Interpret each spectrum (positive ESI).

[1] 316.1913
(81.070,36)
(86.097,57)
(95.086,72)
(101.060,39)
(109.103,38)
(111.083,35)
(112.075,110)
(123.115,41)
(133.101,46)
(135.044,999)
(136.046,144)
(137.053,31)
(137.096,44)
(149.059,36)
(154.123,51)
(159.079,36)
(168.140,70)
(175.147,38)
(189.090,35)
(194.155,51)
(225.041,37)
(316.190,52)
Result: [M+H]+ of C19H25NO3, probably piperettine, O=C(CCCCC=Cc1ccc2c(c1)OCO2)N1CCCCC1. Class: Benzodioxoles. Estimated probability 0.76. It comes off at 6.7 min.
Ranked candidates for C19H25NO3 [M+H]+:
- piperettine, O=C(CCCCC=Cc1ccc2c(c1)OCO2)N1CCCCC1 (76%)
- none of these (24%)
Peak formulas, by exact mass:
- 316.190 C19H26NO3+ precursor
- 154.123 C9H16NO+ from *CCCC(=O)N1CCCCC1
- 137.096 C9H13O+
- 135.044 C8H7O2+
- 133.101 C10H13+
- 112.075 C6H10NO+ from *C(=O)N1CCCCC1
- 95.086 C7H11+
- 86.097 C5H12N+ from *N1CCCCC1

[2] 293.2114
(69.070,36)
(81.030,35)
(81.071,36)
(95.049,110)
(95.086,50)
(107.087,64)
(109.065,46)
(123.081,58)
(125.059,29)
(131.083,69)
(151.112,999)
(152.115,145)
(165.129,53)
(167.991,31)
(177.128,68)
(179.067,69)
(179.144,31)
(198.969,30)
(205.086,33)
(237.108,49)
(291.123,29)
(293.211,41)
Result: Best ion formula, uncertain: C18H29O3+. The call may need more than this one scan. Estimated probability 0.80. It comes off at 6.7 min.
Peak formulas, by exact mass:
- 293.211 C18H29O3+ precursor
- 177.128 C12H17O+
- 151.112 C10H15O+
- 123.081 C8H11O+
- 109.065 C7H9O+
- 95.086 C7H11+
- 95.049 C6H7O+

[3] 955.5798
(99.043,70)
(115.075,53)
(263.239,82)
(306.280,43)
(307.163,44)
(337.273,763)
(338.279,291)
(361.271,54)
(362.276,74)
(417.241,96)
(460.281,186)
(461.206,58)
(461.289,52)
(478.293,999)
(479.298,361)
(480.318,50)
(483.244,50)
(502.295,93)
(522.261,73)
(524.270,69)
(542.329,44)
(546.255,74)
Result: Best ion formula, uncertain: C46H89N2O14P2+. Class: Glycerophospholipids. Estimated probability 0.82. It comes off at 6.8 min.
Peak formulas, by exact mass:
- 480.318 C23H46NO9+
- 460.281 C23H43NO6P+
- 361.271 C18H37N2O5+
- 337.273 C21H37O3+
- 306.280 C20H36NO+
- 115.075 C6H11O2+
- 99.043 C5H7O2+

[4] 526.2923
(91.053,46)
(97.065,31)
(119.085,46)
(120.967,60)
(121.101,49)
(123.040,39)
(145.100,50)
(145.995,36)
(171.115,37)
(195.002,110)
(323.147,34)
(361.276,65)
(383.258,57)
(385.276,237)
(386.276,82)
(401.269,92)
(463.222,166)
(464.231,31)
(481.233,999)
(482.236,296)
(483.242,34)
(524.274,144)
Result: Tentatively the lipid LPE 22:6 (C27H44NO7P, [M+H]+). A better scan would help confirm this. Estimated probability 0.55. It comes off at 6.8 min.
Peak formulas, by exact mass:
- 481.233 C25H38O7P+
- 463.222 C25H36O6P+
- 401.269 C25H37O4+
- 383.258 C25H35O3+
- 121.101 C9H13+
- 119.085 C9H11+
- 91.053 C7H7+

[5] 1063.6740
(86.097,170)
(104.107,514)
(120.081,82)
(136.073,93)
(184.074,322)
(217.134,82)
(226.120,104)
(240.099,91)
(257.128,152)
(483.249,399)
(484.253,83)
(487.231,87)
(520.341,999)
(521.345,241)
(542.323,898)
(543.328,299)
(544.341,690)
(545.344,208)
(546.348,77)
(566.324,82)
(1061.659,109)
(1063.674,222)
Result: Small ions: 120.081 C8H10N+, 104.107 C5H14NO+, 86.097 C5H12N+. Possible markers: 104.107 (choline). No confident formula. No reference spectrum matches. It comes off at 6.8 min.

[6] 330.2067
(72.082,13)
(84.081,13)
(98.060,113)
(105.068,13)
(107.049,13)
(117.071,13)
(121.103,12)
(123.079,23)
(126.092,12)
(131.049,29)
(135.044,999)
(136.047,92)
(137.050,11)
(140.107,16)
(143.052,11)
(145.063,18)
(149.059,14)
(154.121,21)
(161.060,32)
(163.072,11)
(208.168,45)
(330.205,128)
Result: [M+H]+ of C20H27NO3; best candidate, uncertain: Piperamide-C9:1, O=C(CCCCCCC=Cc1ccc2c(c1)OCO2)N1CCCC1. Class: Benzodioxoles. Estimated probability 0.63. It comes off at 6.9 min.
Ranked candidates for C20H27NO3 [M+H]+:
- Piperamide-C9:1, O=C(CCCCCCC=Cc1ccc2c(c1)OCO2)N1CCCC1 (63%)
- none of these (37%)
Peak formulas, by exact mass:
- 330.205 C20H28NO3+ precursor
- 135.044 C8H7O2+
- 98.060 C5H8NO+

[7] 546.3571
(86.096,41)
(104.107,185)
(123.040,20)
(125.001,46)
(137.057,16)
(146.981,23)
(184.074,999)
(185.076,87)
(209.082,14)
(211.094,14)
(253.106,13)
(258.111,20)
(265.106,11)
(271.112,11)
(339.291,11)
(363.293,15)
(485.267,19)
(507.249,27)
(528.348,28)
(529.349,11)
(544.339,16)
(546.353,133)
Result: Likely the lipid LPC 20:3 (C28H52NO7P, [M+H]+). Estimated probability 0.73. It comes off at 7.1 min.
Peak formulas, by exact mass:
- 546.353 C28H53NO7P+ precursor
- 184.074 C5H15NO4P+
- 125.001 C2H6O4P+
- 104.107 C5H14NO+
- 86.096 C5H12N+

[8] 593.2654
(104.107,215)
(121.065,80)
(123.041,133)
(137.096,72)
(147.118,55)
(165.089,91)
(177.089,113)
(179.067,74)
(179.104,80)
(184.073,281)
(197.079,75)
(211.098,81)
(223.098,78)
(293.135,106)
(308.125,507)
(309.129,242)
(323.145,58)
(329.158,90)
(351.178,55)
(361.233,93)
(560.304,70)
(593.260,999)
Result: Small ions: 137.096 C9H13O+, 104.107 C5H14NO+. Possible markers: 104.107 (choline). No confident formula. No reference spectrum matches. It comes off at 7.2 min.

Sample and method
Source given for the study: food metagenome
Mass spectrometer: maXis
Preparation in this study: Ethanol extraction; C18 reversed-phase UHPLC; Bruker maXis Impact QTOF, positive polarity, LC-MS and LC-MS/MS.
Sample: food: Baked arepas filled with canned jam (diablito) and mayonesse; method: C18 RP-UHPLC, maXis Impact, positive mode; setting: Amazon food; material: food; extract: ethanol
Title: UrbanizationGradient Foods
Tags: food, amazon
